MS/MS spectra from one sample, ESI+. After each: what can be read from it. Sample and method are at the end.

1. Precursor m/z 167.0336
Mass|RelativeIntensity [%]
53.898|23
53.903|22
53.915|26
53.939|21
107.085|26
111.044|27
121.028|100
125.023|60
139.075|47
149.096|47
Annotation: C8H7O4+; most likely C8H6O4 as [M+H]+. No structure assigned. Some main peaks are unassigned, so the spectrum may be mixed. It comes off at 4.7 min.

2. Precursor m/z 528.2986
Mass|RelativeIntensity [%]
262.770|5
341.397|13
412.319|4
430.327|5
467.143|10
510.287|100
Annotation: Best ion formula, uncertain: C27H46NO7S+. Confidence 0.68. It comes off at 6.3 min.
Fragment ions: 510.287 C27H44NO6S+

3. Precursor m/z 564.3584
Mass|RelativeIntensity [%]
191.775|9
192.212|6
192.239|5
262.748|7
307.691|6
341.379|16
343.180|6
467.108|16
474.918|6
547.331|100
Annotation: Losses from the precursor: NH3 to 547.331. Tentative formulas, best first: C37H46N3O2+, score 0.21. It comes off at 5.7 min.

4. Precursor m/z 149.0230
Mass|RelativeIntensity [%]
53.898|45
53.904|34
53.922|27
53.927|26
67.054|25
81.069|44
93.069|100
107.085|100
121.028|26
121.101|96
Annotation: Best ion formula, uncertain: C8H5O3+. Some main peaks are unassigned, so the spectrum may be mixed. It comes off at 8.2 min.

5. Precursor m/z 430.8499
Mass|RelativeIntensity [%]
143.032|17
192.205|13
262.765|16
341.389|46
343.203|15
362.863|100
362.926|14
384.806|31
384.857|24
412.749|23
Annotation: Reads as inorganic or metal-containing ion. Confidence 0.65. It comes off at 0.9 min.

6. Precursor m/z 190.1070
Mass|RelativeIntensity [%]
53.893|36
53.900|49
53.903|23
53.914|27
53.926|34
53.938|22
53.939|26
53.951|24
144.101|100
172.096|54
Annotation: Ion formula C8H16NO4+; adduct and structure open. Some main peaks are unassigned, so the spectrum may be mixed. It comes off at 1.9 min.

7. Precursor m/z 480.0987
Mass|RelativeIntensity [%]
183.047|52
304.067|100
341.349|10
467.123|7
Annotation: Losses from the precursor: C6H8O6 to 304.067. Tentative formulas, best first: C25H17F3N3O2S+, score 0.48. It comes off at 4.2 min.

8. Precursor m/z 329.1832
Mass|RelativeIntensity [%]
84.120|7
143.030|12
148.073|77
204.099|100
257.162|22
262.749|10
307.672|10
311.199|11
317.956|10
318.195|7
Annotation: Best ion formula, uncertain: C17H26N2NaO3+. Confidence 0.76. It comes off at 8.0 min.
Fragment ions: 257.162 C14H22N2NaO+; 204.099 C10H15NNaO2+; 148.073 C7H11NNaO+

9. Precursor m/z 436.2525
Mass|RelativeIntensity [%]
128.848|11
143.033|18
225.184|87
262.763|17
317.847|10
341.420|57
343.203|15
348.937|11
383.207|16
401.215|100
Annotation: Best ion formula, uncertain: C20H38NO9+. A better scan would help confirm this. Confidence 0.74. It comes off at 8.3 min.
Fragment ions: 401.215 C20H33O8+; 225.184 C14H25O2+

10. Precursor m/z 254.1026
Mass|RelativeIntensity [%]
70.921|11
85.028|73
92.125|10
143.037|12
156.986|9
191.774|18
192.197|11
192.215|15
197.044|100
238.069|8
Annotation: Tentative formulas, best first: C12H16NO5+, score 0.16. It comes off at 2.1 min.

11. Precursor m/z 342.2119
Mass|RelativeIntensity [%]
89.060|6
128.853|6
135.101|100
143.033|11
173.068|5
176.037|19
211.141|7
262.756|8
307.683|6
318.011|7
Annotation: Best ion formula, uncertain: C14H32NO8+. Confidence 0.64. It comes off at 3.5 min.
Fragment ions: 135.101 C6H15O3+; 89.060 C4H9O2+

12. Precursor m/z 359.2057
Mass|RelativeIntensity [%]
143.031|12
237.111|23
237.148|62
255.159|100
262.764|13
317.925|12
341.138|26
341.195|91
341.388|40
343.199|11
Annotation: Best ion formula, uncertain: C18H31O7+. Confidence 0.60. It comes off at 7.0 min.
Fragment ions: 341.195 C18H29O6+; 255.159 C14H23O4+; 237.148 C14H21O3+

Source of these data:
Organism or sample type: Homo sapiens
Acquired on: LTQ Orbitrap
Treatment: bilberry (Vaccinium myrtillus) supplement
Time: 0 min
Method: positive ionization, DDA, LTQ Orbitrap
Material: urine
Project: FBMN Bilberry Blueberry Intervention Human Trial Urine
